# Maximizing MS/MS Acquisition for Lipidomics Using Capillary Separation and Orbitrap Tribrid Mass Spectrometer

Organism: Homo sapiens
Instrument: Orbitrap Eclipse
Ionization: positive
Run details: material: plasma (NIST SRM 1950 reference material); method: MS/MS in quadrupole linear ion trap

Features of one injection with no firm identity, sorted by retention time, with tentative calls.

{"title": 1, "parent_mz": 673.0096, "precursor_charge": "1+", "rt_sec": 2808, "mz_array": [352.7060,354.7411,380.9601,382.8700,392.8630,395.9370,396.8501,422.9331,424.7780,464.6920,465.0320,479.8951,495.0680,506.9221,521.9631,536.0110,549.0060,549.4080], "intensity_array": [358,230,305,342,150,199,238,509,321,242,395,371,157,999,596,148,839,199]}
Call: Reads as inorganic or metal-containing ion.

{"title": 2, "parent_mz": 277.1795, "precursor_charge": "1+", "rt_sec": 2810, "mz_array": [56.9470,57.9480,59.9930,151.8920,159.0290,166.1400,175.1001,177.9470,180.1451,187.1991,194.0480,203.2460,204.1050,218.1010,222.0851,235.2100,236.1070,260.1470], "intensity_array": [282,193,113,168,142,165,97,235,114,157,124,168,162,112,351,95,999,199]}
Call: Tentative composition C17H25O3+. Another ion of the same compound would help confirm this. Much of the strong signal is not assigned to this ion.

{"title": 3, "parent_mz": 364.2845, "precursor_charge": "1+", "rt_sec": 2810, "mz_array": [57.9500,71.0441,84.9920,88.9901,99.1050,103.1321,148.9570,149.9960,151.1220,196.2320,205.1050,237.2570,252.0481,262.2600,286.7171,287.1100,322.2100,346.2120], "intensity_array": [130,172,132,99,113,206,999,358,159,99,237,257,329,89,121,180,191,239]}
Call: Tentative composition C22H38NO3+. Much of the strong signal is not assigned to this ion.

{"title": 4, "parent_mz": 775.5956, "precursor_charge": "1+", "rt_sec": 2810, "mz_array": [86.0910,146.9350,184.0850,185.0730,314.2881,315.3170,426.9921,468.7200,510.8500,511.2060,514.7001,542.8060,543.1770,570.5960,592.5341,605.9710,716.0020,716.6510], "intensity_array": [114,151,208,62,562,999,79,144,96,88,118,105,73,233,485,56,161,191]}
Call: Probably PC 34:2, C42H80NO8P, as [M+NH4]+.
Fragment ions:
- 570.5960 C40H76N+

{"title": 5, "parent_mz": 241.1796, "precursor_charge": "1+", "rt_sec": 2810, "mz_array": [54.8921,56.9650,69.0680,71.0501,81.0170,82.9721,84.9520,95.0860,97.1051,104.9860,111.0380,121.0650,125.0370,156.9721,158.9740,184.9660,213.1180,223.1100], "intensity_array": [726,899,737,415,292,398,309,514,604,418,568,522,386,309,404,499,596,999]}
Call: Not annotated.

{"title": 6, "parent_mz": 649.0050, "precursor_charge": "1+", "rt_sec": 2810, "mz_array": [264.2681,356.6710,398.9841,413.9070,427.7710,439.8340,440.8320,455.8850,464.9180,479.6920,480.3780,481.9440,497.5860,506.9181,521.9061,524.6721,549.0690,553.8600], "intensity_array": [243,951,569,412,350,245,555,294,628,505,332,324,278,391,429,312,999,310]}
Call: Reads as inorganic or metal-containing ion.

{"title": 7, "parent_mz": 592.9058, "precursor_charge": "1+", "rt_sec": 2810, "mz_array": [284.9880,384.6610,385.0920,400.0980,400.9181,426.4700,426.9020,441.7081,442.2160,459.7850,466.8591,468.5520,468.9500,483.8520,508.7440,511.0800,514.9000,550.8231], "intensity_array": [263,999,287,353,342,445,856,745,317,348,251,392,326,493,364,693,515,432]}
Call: Reads as inorganic or metal-containing ion.

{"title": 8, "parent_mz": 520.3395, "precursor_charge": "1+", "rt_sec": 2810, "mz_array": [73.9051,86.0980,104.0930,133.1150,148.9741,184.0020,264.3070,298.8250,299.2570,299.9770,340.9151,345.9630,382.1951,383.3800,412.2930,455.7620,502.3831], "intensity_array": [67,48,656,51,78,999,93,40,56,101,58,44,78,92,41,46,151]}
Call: Tentative composition C26H51NO7P+.

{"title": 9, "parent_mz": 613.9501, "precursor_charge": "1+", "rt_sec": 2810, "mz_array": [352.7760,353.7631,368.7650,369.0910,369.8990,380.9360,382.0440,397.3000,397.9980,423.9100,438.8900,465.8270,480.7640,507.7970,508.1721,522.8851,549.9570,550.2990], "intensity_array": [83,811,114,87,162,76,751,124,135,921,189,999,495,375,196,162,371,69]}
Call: Reads as inorganic or metal-containing ion.

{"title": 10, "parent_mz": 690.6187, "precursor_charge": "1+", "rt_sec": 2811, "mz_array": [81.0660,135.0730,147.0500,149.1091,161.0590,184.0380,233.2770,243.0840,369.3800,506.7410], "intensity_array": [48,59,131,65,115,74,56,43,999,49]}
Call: Tentative composition C47H80NO2+. This scan alone may not settle the call. Much of the strong signal is not assigned to this ion.

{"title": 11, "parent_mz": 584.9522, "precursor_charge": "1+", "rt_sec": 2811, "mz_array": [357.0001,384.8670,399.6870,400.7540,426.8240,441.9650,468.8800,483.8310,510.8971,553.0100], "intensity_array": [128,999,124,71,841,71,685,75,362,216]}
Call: Reads as inorganic or metal-containing ion.

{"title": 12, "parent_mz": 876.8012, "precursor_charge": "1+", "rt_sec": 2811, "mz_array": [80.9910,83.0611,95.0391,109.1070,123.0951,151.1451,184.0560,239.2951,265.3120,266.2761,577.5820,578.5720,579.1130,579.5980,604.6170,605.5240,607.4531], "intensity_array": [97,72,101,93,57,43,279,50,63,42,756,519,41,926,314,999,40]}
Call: Tentative composition C55H106NO6+.

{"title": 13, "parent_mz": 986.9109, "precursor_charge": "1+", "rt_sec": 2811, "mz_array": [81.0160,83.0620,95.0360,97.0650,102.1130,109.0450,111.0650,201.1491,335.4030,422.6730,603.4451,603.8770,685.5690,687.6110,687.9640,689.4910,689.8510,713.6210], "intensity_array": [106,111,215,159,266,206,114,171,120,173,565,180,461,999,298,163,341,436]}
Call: The ion is C63H120NO6+. Much of the strong signal is not assigned to this ion.

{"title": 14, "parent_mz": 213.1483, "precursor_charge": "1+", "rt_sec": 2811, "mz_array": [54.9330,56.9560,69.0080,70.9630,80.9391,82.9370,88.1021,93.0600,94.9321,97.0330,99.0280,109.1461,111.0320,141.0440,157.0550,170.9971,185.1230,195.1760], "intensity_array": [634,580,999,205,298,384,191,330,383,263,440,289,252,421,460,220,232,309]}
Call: No confident match or formula.

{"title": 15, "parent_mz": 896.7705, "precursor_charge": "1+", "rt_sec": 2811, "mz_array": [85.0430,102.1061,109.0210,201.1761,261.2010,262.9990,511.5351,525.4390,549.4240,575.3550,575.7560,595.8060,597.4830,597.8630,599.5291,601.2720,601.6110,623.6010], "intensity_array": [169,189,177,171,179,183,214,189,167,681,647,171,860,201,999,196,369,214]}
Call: The ion is C57H102NO6+.

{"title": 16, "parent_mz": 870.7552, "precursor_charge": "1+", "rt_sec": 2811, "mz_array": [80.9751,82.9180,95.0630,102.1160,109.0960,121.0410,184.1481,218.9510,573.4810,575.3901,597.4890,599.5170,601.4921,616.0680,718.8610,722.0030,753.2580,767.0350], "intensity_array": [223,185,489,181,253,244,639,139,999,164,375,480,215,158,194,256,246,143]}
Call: Tentative composition C55H100NO6+. Much of the strong signal is not assigned to this ion.

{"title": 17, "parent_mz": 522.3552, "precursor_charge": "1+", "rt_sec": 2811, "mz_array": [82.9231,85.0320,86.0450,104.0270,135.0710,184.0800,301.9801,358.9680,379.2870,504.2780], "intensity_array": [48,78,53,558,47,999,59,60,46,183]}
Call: Tentative composition C26H53NO7P+. This scan alone may not settle the call.

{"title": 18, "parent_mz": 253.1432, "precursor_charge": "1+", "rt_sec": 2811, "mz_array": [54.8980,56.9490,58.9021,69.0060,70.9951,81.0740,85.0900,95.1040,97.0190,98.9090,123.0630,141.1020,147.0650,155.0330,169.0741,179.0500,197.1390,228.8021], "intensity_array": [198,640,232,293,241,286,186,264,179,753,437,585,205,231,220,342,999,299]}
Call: No confident match or formula.

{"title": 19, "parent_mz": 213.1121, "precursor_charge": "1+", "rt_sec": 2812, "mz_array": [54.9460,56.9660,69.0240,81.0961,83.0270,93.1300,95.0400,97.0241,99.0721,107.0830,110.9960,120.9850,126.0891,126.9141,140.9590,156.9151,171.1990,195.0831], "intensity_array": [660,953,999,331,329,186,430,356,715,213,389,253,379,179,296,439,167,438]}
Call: Tentative composition C11H17O4+. This spectrum alone may not be enough to confirm it. Much of the strong signal is not assigned to this ion.

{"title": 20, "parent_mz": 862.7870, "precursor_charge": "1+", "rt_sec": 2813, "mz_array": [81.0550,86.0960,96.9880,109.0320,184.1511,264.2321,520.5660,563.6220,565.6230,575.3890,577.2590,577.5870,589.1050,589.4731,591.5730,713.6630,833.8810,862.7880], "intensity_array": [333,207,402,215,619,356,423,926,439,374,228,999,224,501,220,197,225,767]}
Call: Tentative composition C54H104NO6+.

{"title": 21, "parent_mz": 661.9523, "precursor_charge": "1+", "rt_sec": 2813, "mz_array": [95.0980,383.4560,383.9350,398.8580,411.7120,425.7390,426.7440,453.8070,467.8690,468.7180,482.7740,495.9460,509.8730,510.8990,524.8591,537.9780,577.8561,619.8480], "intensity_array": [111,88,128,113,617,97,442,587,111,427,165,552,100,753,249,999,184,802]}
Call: Reads as inorganic or metal-containing ion.

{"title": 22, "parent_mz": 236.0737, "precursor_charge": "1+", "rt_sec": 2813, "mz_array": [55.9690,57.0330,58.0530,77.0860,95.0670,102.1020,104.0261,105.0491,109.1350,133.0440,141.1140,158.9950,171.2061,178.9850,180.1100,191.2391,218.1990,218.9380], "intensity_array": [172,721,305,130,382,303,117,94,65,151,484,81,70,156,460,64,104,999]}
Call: Tentative composition C12H14NO2S+. This scan alone may not settle the call. Much of the strong signal is not assigned to this ion.

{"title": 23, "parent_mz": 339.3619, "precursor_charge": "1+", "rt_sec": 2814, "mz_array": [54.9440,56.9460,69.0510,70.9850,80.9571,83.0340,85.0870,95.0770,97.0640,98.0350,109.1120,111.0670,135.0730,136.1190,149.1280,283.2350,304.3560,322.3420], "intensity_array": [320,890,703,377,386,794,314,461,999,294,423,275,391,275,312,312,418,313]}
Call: Not annotated.

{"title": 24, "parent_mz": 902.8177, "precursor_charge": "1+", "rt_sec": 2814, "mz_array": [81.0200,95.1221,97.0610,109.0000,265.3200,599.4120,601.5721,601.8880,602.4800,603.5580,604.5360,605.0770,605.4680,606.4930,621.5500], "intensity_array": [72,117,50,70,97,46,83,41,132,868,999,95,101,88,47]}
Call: The ion is C57H108NO6+. Much of the strong signal is not assigned to this ion.

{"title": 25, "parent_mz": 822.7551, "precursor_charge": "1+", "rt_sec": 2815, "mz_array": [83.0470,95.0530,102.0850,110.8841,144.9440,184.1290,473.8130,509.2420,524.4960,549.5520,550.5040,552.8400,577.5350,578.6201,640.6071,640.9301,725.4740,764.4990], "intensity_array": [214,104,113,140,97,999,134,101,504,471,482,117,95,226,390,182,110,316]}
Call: Tentative composition C51H100NO6+. Much of the strong signal is not assigned to this ion.
